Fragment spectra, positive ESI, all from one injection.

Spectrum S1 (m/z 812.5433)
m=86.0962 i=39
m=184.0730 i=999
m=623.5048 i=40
Likely the lipid PS 38:4 (C44H78NO10P, [M+H]+). The spectrum may be mixed. It comes off at 7.8 min. CE 30.
Peak formulas, by exact mass: m/z 184.0730 C5H15NO4P+

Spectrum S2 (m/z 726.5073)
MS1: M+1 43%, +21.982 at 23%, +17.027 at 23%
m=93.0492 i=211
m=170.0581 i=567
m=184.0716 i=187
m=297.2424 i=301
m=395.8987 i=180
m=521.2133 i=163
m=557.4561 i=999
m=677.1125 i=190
Likely formula C40H72NO8P ([M+H]+, ion C40H73NO8P+). It comes off at 7.8 min. CE 30.
Peak formulas, by exact mass: m/z 170.0581 C4H13NO4P+; m/z 184.0716 C9H12O4+•; m/z 297.2424 C18H33O3+; m/z 557.4561 C36H61O4+
Candidates for C40H72NO8P [M+H]+, with the chance of each: CCC=CCC=CCC=CCC=CCCCCC(=O)OC(COC(=O)CCCCCCCCCCCCCC)COP(=O)(O)OCCN(C)C: 20%; CCC=CCC=CCC=CCC=CCCCCC(=O)OCC(COP(=O)(O)OCCN(C)C)OC(=O)CCCCCCCCCCCCCC: 8%; none of these: 72%

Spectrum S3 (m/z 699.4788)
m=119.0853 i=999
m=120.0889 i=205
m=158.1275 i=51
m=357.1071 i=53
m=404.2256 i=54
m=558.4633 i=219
Tentative composition C38H69NO8P+. The spectrum may be mixed. It comes off at 7.8 min. CE 30.

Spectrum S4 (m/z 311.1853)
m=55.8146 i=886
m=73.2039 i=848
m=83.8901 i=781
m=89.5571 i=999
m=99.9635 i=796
Tentative composition C17H27O5+. Another ion of the same compound would help confirm this. Much of the strong signal is not assigned to this ion. The spectrum may be mixed. It comes off at 7.8 min. CE 30.

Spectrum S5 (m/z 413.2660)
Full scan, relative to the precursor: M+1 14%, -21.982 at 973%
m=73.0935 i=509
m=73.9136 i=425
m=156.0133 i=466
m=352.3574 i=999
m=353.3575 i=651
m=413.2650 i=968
Ion formula C24H38NaO4+; adduct and structure open. This scan alone may not settle the call. Much of the strong signal is not assigned to this ion. It comes off at 7.8 min. CE 30.

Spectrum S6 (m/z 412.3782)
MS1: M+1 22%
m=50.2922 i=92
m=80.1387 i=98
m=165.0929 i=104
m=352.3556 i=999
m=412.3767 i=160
Tentative composition C25H50NO3+. This scan alone may not settle the call. It comes off at 7.8 min. CE 30.
Peak formulas, by exact mass: m/z 352.3556 C23H46NO+; m/z 412.3767 C25H50NO3+ precursor

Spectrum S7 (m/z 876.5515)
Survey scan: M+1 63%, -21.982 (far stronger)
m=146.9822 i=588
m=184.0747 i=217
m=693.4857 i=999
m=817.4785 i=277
Tentative composition C50H80NNaO8P+. Another ion of the same compound would help confirm this. It comes off at 7.8 min. CE 30.
Peak formulas, by exact mass: m/z 146.9822 C2H5NaO4P+; m/z 184.0747 C12H10NO+; m/z 817.4785 C47H71NaO8P+

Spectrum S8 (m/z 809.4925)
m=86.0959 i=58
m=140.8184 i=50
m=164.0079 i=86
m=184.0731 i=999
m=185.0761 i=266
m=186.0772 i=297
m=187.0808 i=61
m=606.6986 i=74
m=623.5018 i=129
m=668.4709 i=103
By mass alone: 86.0959 C5H12N+. The spectrum may be mixed. It comes off at 7.8 min. CE 30.

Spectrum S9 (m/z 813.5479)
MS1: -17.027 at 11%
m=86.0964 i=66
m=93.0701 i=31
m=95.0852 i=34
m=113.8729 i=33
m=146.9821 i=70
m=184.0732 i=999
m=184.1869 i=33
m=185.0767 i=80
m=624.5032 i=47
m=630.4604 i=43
Tentative composition C44H79NO10P+. What was isolated is the M+1 isotope of that ion. It comes off at 7.8 min. CE 30.

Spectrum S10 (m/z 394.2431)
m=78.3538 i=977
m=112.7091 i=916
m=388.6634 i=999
Tentative composition C18H36NO8+. Another ion of the same compound would help confirm this. Much of the strong signal is not assigned to this ion. The spectrum may be mixed. It comes off at 7.8 min. CE 30.

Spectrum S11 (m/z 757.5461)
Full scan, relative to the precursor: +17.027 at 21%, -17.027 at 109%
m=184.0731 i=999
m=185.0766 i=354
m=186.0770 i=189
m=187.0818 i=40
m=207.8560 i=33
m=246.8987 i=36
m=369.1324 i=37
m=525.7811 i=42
Tentative composition C41H78N2O8P+. Another ion of the same compound would help confirm this. It comes off at 7.9 min. CE 30.
Peak formulas, by exact mass: m/z 184.0731 C5H15NO4P+

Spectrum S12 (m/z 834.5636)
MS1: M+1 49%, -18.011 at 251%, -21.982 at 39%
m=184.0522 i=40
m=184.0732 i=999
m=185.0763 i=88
Tentative composition C47H81NO9P+. It comes off at 7.9 min. CE 30.
Peak formulas, by exact mass: m/z 184.0732 C5H15NO4P+

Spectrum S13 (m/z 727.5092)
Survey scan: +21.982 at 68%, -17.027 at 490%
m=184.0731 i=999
A weak lead: PC 32:4, C40H72NO8P, [M+H]+. What was isolated is the M+1 isotope of that ion. It comes off at 7.9 min. CE 30.

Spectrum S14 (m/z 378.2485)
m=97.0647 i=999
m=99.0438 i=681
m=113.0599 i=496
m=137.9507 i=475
Tentative composition C18H36NO7+. The spectrum may be mixed. It comes off at 7.9 min. CE 30.
Peak formulas, by exact mass: m/z 97.0647 C6H9O+; m/z 99.0438 C5H7O2+; m/z 113.0599 C6H9O2+

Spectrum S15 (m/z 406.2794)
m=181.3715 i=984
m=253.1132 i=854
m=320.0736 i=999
Tentative composition C20H40NO7+. Another ion of the same compound would help confirm this. Much of the strong signal is not assigned to this ion. The spectrum may be mixed. It comes off at 7.9 min. CE 30.

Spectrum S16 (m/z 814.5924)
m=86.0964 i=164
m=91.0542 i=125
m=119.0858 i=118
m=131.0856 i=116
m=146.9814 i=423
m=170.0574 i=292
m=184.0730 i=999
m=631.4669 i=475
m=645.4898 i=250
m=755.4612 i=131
By mass alone: 131.0856 C10H11+, 91.0542 C7H7+, 86.0964 C5H12N+. The spectrum may be mixed. It comes off at 7.9 min. CE 30.

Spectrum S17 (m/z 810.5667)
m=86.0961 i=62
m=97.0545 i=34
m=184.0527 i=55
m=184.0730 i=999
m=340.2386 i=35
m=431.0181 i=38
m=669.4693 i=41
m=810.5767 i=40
Tentative composition C45H81NO9P+. The spectrum may be mixed. It comes off at 7.9 min. CE 30.
Peak formulas, by exact mass: m/z 86.0961 C5H12N+; m/z 184.0730 C5H15NO4P+

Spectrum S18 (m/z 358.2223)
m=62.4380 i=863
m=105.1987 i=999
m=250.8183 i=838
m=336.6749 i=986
Tentative composition C18H32NO6+. Another ion of the same compound would help confirm this. Much of the strong signal is not assigned to this ion. The spectrum may be mixed. It comes off at 7.9 min. CE 30.

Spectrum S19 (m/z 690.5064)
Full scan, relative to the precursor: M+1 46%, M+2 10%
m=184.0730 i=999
Likely formula C37H72NO8P ([M+H]+, ion C37H73NO8P+). It comes off at 7.9 min. CE 30.
Peak formulas, by exact mass: m/z 184.0730 C5H15NO4P+

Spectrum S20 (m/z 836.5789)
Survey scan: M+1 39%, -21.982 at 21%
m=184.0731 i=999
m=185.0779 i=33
Tentative composition C47H83NO9P+. It comes off at 7.9 min. CE 30.
Peak formulas, by exact mass: m/z 184.0731 C5H15NO4P+

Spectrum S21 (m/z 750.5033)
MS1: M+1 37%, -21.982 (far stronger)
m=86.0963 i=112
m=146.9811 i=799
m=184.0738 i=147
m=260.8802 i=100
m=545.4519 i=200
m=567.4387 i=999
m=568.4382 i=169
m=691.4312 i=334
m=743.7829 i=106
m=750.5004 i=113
Likely formula C40H74NO8P ([M+Na]+, ion C40H74NNaO8P+). It comes off at 7.9 min. CE 30.
Peak formulas, by exact mass: m/z 86.0963 C5H12N+; m/z 146.9811 C2H5NaO4P+; m/z 545.4519 C33H62NaO4+; m/z 691.4312 C37H65NaO8P+; m/z 750.5004 C40H74NNaO8P+ precursor

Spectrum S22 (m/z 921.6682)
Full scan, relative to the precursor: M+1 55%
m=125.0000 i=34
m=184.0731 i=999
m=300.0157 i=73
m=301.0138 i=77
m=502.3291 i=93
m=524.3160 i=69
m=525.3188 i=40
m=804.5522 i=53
Likely the lipid PC 44:7;O (C52H90NO9P, [M+NH4]+). It comes off at 7.9 min. CE 30.
Peak formulas, by exact mass: m/z 184.0731 C5H15NO4P+; m/z 804.5522 C46H79NO8P+

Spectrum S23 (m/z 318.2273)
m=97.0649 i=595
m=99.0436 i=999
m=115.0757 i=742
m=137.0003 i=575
Tentative composition C16H32NO5+. The spectrum may be mixed. It comes off at 7.9 min. CE 30.
Peak formulas, by exact mass: m/z 97.0649 C6H9O+; m/z 99.0436 C5H7O2+; m/z 115.0757 C6H11O2+

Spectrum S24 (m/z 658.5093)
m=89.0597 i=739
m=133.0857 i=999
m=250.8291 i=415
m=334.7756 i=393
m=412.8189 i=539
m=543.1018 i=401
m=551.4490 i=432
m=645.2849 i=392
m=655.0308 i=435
Likely formula C33H68O11 ([M+NH4]+, ion C33H72NO11+). Much of the strong signal is not assigned to this ion. It comes off at 7.9 min. CE 30.

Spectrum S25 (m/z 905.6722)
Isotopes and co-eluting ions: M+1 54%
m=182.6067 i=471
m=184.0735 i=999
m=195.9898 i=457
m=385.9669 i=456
Tentative composition C52H94N2O8P+. This scan alone may not settle the call. It comes off at 7.9 min. CE 30.

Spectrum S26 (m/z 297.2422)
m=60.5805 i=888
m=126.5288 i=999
Tentative composition C18H33O3+. This scan alone may not settle the call. Much of the strong signal is not assigned to this ion. The spectrum may be mixed. It comes off at 7.9 min. CE 30.

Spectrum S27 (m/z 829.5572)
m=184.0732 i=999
Likely the lipid PC 40:9 (C48H78NO8P, [M+H]+). What was isolated is the M+1 isotope of that ion. It comes off at 7.9 min. CE 30.

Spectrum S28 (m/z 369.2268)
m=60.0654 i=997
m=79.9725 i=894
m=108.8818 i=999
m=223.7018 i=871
Tentative composition C20H33O6+. Another ion of the same compound would help confirm this. Much of the strong signal is not assigned to this ion. It comes off at 7.9 min. CE 30.

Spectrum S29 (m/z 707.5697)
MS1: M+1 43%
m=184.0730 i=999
Tentative composition C38H80N2O7P+. It comes off at 8.0 min. CE 30.
Peak formulas, by exact mass: m/z 184.0730 C5H15NO4P+

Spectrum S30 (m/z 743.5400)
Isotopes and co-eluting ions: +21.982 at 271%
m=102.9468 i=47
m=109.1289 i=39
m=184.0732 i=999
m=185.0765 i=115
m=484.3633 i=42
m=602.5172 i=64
Tentative composition C41H77NO8P+. Likely class: Glycerophospholipids. What was isolated is the M+1 isotope of that ion. It comes off at 8.0 min. CE 30.

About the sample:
Organism or sample type: Caenorhabditis elegans
Instrument: Thermo Orbitrap ID-X Tribrid
Study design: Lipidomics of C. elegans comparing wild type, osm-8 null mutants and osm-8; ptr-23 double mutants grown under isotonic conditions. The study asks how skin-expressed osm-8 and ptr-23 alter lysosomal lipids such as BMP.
Medium: NGM plates with OP50, 51 mM NaCl
Time: day 1 adult
Method: positive mode lipidomics, C18
Genotype: wild type
Material: whole worms (day 1 adults)
Dataset: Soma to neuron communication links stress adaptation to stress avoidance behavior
